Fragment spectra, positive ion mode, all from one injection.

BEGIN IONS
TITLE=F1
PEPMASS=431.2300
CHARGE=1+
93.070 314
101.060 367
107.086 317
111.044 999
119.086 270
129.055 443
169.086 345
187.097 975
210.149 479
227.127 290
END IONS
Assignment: Fragments with one fitting formula: 169.086 C9H13O3+, 129.055 C6H9O3+, 119.086 C9H11+, 111.044 C6H7O2+, 107.086 C8H11+, 101.060 C5H9O2+, 93.070 C7H9+. Tentative formulas, best first: C22H31N4O5+ (score 0.10, explains 100%). tR 7.3 min.

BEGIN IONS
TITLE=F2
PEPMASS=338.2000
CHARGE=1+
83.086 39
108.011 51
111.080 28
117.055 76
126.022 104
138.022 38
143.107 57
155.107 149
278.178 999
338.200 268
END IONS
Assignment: Likely formula C15H31NO5S ([M+H]+, ion C15H32NO5S+). tR 7.9 min.
Annotated peaks: m/z 108.011 C2H6NO2S+; m/z 117.055 C5H9O3+; m/z 126.022 C2H8NO3S+; m/z 143.107 C8H15O2+; m/z 155.107 C9H15O2+; m/z 278.178 C13H28NO3S+ (loss of C2H4O2); m/z 338.200 C15H32NO5S+ (precursor)

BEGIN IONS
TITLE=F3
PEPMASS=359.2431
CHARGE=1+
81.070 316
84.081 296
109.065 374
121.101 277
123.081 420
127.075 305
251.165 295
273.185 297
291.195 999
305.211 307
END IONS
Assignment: Mass differences fit 3 H2O to 305.211. Fragments with one fitting formula: 127.075 C7H11O2+, 123.081 C8H11O+, 121.101 C9H13+, 109.065 C7H9O+, 84.081 C5H10N+, 81.070 C6H9+. Commonly read as 84.081 (lysine or pipecolate immonium), though other structures fit. tR 7.6 min.

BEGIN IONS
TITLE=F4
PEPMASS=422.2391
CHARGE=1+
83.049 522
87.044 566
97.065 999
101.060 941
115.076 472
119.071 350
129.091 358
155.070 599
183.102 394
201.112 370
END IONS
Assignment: Likely formula C19H32O9 ([M+NH4]+, ion C19H36NO9+). A better scan would help confirm this. tR 9.1 min.
Annotated peaks: m/z 83.049 C5H7O+; m/z 87.044 C4H7O2+; m/z 97.065 C6H9O+; m/z 101.060 C5H9O2+; m/z 115.076 C6H11O2+; m/z 119.071 C5H11O3+; m/z 129.091 C7H13O2+; m/z 155.070 C8H11O3+; m/z 183.102 C10H15O3+; m/z 201.112 C10H17O4+

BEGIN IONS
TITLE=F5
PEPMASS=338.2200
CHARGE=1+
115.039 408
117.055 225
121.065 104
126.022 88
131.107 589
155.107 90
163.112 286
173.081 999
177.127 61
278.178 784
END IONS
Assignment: Fragments with one fitting formula: 163.112 C11H15O+, 131.107 C7H15O2+, 121.065 C8H9O+, 117.055 C5H9O3+, 115.039 C5H7O3+. tR 7.8 min.

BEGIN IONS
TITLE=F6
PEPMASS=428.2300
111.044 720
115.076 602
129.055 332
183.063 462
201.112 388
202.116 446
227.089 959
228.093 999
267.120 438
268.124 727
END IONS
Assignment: Likely formula C21H30O8 ([M+NH4]+, ion C21H34NO8+). A better scan would help confirm this. tR 8.1 min.
Annotated peaks: m/z 111.044 C6H7O2+; m/z 115.076 C6H11O2+; m/z 129.055 C6H9O3+; m/z 201.112 C10H17O4+; m/z 228.093 C18H12+•

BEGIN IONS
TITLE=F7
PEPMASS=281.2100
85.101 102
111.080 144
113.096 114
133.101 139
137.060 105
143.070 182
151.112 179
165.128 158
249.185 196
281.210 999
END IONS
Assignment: Likely formula C17H28O3 ([M+H]+, ion C17H29O3+). tR 8.4 min.
Annotated peaks: m/z 85.101 C6H13+; m/z 111.080 C7H11O+; m/z 113.096 C7H13O+; m/z 133.101 C10H13+; m/z 137.060 C8H9O2+; m/z 143.070 C7H11O3+; m/z 151.112 C10H15O+; m/z 165.128 C11H17O+; m/z 249.185 C16H25O2+ (loss of CH4O); m/z 281.210 C17H29O3+ (precursor)

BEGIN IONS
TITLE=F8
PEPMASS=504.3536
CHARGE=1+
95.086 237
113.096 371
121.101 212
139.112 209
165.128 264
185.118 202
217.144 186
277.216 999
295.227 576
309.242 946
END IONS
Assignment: Likely formula C26H46O8 ([M+NH4]+, ion C26H50NO8+). tR 10.6 min.
Annotated peaks: m/z 95.086 C7H11+; m/z 113.096 C7H13O+; m/z 121.101 C9H13+; m/z 139.112 C9H15O+; m/z 165.128 C11H17O+; m/z 185.118 C10H17O3+; m/z 217.144 C11H21O4+; m/z 277.216 C18H29O2+; m/z 295.227 C18H31O3+; m/z 309.242 C19H33O3+

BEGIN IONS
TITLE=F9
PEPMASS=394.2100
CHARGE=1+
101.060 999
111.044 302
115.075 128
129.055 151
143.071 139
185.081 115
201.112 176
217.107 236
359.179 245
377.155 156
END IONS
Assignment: Fragments with one fitting formula: 143.071 C7H11O3+, 129.055 C6H9O3+, 115.075 C6H11O2+, 111.044 C6H7O2+, 101.060 C5H9O2+. tR 7.3 min.

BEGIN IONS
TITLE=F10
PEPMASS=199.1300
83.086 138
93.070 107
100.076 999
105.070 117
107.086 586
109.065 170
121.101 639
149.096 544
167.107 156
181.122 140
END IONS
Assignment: No confident match or formula. tR 7.6 min.

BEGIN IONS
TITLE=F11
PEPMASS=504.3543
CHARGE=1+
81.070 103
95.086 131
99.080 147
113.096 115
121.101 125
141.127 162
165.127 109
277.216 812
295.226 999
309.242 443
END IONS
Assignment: Likely formula C26H46O8 ([M+NH4]+, ion C26H50NO8+). tR 10.5 min.
Annotated peaks: m/z 81.070 C6H9+; m/z 95.086 C7H11+; m/z 99.080 C6H11O+; m/z 113.096 C7H13O+; m/z 121.101 C9H13+; m/z 141.127 C9H17O+; m/z 165.127 C11H17O+; m/z 277.216 C18H29O2+; m/z 295.226 C18H31O3+; m/z 309.242 C19H33O3+

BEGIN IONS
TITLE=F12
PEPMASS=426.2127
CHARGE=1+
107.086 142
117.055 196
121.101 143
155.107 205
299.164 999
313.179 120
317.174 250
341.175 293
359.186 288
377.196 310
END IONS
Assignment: Likely formula C21H28O8 ([M+NH4]+, ion C21H32NO8+). A better scan would help confirm this. tR 7.9 min.
Annotated peaks: m/z 107.086 C8H11+; m/z 117.055 C5H9O3+; m/z 121.101 C9H13+; m/z 155.107 C9H15O2+; m/z 299.164 C19H23O3+; m/z 313.179 C20H25O3+; m/z 317.174 C19H25O4+

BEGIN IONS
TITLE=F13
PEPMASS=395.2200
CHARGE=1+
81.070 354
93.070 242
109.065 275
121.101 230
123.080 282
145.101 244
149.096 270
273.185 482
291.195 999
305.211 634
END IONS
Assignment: Fragments with one fitting formula: 149.096 C10H13O+, 145.101 C11H13+, 123.080 C8H11O+, 121.101 C9H13+, 109.065 C7H9O+, 93.070 C7H9+, 81.070 C6H9+. Tentative formulas, best first: C23H32NaO4+ (score 0.09, explains 100%). tR 8.1 min.

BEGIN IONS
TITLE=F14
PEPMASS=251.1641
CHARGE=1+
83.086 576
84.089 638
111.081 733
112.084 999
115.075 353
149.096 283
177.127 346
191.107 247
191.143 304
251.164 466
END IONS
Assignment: Likely formula C15H22O3 ([M+H]+, ion C15H23O3+). tR 7.8 min.
Annotated peaks: m/z 83.086 C6H11+; m/z 111.081 C7H11O+; m/z 115.075 C6H11O2+; m/z 149.096 C10H13O+; m/z 177.127 C12H17O+ (loss of C3H6O2); m/z 191.107 C12H15O2+ (loss of C3H8O); m/z 191.143 C13H19O+ (loss of C2H4O2); m/z 251.164 C15H23O3+ (precursor)

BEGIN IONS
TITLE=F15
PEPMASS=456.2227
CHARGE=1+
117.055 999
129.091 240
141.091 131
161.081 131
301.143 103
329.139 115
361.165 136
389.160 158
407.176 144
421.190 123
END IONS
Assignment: Likely formula C22H30O9 ([M+NH4]+, ion C22H34NO9+). A better scan would help confirm this. tR 7.4 min.
Annotated peaks: m/z 117.055 C5H9O3+; m/z 129.091 C7H13O2+; m/z 141.091 C8H13O2+; m/z 161.081 C7H13O4+; m/z 329.139 C19H21O5+; m/z 361.165 C20H25O6+ (loss of C2H9NO3); m/z 389.160 C21H25O7+ (loss of CH9NO2)

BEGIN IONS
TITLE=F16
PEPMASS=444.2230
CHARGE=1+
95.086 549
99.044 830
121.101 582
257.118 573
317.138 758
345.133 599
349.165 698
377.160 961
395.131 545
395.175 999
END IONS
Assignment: Likely formula C21H30O9 ([M+NH4]+, ion C21H34NO9+). tR 7.7 min.
Annotated peaks: m/z 95.086 C7H11+; m/z 99.044 C5H7O2+; m/z 121.101 C9H13+; m/z 317.138 C18H21O5+; m/z 345.133 C19H21O6+ (loss of C2H13NO3); m/z 349.165 C19H25O6+ (loss of C2H9NO3); m/z 377.160 C20H25O7+ (loss of CH9NO2)

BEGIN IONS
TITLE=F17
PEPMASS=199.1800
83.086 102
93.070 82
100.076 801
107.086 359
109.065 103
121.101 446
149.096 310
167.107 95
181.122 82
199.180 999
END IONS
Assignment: Likely formula C11H22N2O ([M+H]+, ion C11H23N2O+). tR 7.6 min.
Annotated peaks: m/z 83.086 C6H11+; m/z 93.070 C7H9+; m/z 100.076 C5H10NO+ (loss of C6H13N); m/z 107.086 C8H11+ (loss of C3H12N2O); m/z 109.065 C7H9O+ (loss of C4H14N2); m/z 121.101 C9H13+ (loss of C2H10N2O); m/z 199.180 C11H23N2O+ (precursor)

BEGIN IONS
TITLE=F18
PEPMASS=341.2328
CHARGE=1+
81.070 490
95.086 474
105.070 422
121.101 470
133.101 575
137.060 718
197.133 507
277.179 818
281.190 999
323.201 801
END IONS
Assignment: Likely formula C19H32O5 ([M+H]+, ion C19H33O5+). A better scan would help confirm this. tR 10.6 min.
Annotated peaks: m/z 81.070 C6H9+; m/z 95.086 C7H11+; m/z 105.070 C8H9+; m/z 121.101 C9H13+; m/z 133.101 C10H13+; m/z 137.060 C8H9O2+; m/z 277.179 C17H25O3+ (loss of C2H8O2)

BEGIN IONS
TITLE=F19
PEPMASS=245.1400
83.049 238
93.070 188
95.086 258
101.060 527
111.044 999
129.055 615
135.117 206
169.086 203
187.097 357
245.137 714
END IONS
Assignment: Fragments with one fitting formula: 135.117 C10H15+, 129.055 C6H9O3+, 111.044 C6H7O2+, 101.060 C5H9O2+, 95.086 C7H11+, 93.070 C7H9+, 83.049 C5H7O+. tR 8.2 min.

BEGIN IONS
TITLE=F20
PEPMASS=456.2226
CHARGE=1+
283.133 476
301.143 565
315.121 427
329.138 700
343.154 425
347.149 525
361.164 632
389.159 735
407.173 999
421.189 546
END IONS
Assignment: Likely formula C22H30O9 ([M+NH4]+, ion C22H34NO9+). tR 7.8 min.
Annotated peaks: m/z 329.138 C19H21O5+; m/z 343.154 C20H23O5+; m/z 347.149 C19H23O6+; m/z 361.164 C20H25O6+ (loss of C2H9NO3); m/z 389.159 C21H25O7+ (loss of CH9NO2)

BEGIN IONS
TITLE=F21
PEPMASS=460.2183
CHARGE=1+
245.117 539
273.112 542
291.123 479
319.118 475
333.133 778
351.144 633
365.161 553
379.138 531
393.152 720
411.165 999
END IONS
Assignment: Likely formula C21H30O10 ([M+NH4]+, ion C21H34NO10+). tR 7.7 min.
Annotated peaks: m/z 245.117 C15H17O3+; m/z 333.133 C18H21O6+; m/z 351.144 C18H23O7+; m/z 365.161 C19H25O7+ (loss of C2H9NO3); m/z 379.138 C19H23O8+ (loss of C2H11NO2); m/z 411.165 C20H27O9+ (loss of CH7NO)

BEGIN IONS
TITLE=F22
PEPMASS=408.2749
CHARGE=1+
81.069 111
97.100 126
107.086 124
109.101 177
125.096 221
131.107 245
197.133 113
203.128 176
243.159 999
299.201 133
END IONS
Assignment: Likely formula C23H34O5 ([M+NH4]+, ion C23H38NO5+). tR 10.2 min.
Annotated peaks: m/z 81.069 C6H9+; m/z 107.086 C8H11+; m/z 109.101 C8H13+; m/z 125.096 C8H13O+; m/z 131.107 C7H15O2+; m/z 197.133 C15H17+; m/z 203.128 C10H19O4+; m/z 243.159 C13H23O4+; m/z 299.201 C20H27O2+

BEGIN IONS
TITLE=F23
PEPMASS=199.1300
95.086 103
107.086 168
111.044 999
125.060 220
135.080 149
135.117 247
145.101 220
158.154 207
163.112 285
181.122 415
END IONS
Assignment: Fragments with one fitting formula: 125.060 C7H9O2+. tR 8.1 min.

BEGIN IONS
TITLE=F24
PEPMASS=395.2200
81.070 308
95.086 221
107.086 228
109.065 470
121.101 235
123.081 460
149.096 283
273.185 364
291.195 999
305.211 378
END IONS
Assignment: Fragments with one fitting formula: 149.096 C10H13O+, 123.081 C8H11O+, 121.101 C9H13+, 109.065 C7H9O+, 107.086 C8H11+, 95.086 C7H11+, 81.070 C6H9+. tR 8.7 min.

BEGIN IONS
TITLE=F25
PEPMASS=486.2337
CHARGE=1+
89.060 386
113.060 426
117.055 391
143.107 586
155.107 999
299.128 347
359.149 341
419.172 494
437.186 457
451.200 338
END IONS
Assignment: Likely formula C23H32O10 ([M+NH4]+, ion C23H36NO10+). tR 7.7 min.
Annotated peaks: m/z 89.060 C4H9O2+; m/z 113.060 C6H9O2+; m/z 117.055 C5H9O3+; m/z 143.107 C8H15O2+; m/z 155.107 C9H15O2+; m/z 359.149 C20H23O6+; m/z 419.172 C22H27O8+ (loss of CH9NO2)

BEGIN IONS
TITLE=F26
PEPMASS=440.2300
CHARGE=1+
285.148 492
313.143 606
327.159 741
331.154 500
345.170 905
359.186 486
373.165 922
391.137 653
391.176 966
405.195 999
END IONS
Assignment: Likely formula C22H30O8 ([M+NH4]+, ion C22H34NO8+). tR 7.7 min.
Annotated peaks: m/z 313.143 C19H21O4+; m/z 327.159 C20H23O4+; m/z 331.154 C19H23O5+; m/z 345.170 C20H25O5+ (loss of C2H9NO3); m/z 359.186 C21H27O5+ (loss of CH7NO3); m/z 373.165 C21H25O6+ (loss of CH9NO2); m/z 391.176 C21H27O7+ (loss of CH7NO)

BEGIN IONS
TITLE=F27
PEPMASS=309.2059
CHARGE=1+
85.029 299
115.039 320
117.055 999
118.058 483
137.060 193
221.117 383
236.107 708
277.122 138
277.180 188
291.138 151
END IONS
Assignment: Likely formula C18H28O4 ([M+H]+, ion C18H29O4+). A better scan would help confirm this. tR 10.3 min.
Annotated peaks: m/z 85.029 C4H5O2+; m/z 115.039 C5H7O3+; m/z 117.055 C5H9O3+; m/z 137.060 C8H9O2+; m/z 221.117 C13H17O3+ (loss of C5H12O); m/z 277.180 C17H25O3+ (loss of CH4O)

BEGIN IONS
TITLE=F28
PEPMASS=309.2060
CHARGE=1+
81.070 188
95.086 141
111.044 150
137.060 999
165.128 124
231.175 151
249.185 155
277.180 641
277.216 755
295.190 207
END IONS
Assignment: Likely formula C18H28O4 ([M+H]+, ion C18H29O4+). tR 10.6 min.
Annotated peaks: m/z 81.070 C6H9+; m/z 95.086 C7H11+; m/z 111.044 C6H7O2+; m/z 137.060 C8H9O2+; m/z 165.128 C11H17O+; m/z 231.175 C16H23O+ (loss of C2H6O3); m/z 249.185 C16H25O2+ (loss of C2H4O2); m/z 277.180 C17H25O3+ (loss of CH4O); m/z 295.190 C17H27O4+ (loss of CH2)

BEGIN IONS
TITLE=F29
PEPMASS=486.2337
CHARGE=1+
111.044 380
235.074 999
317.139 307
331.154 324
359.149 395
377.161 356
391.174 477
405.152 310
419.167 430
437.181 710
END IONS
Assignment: Likely formula C23H32O10 ([M+NH4]+, ion C23H36NO10+). A better scan would help confirm this. tR 8.4 min.
Annotated peaks: m/z 111.044 C6H7O2+; m/z 359.149 C20H23O6+; m/z 377.161 C20H25O7+; m/z 391.174 C21H27O7+ (loss of C2H9NO3); m/z 437.181 C22H29O9+ (loss of CH7NO)

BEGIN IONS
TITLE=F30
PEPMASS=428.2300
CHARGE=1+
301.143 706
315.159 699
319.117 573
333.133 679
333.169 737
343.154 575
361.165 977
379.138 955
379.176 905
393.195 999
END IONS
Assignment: Likely formula C21H30O8 ([M+NH4]+, ion C21H34NO8+). tR 7.5 min.
Annotated peaks: m/z 301.143 C18H21O4+; m/z 315.159 C19H23O4+; m/z 333.133 C18H21O6+ (loss of C3H13NO2); m/z 333.169 C19H25O5+ (loss of C2H9NO3); m/z 343.154 C20H23O5+ (loss of CH11NO3); m/z 361.165 C20H25O6+ (loss of CH9NO2); m/z 379.176 C20H27O7+ (loss of CH7NO)

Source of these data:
Source given for the study: environmental samples
MS platform: Q Exactive
Preparation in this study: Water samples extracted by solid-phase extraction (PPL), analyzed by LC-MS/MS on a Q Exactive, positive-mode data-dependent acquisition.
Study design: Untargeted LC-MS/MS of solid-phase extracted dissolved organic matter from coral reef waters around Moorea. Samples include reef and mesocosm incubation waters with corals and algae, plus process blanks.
Extract: solid-phase extraction (PPL)
Setting: coral reef, Moorea
Material: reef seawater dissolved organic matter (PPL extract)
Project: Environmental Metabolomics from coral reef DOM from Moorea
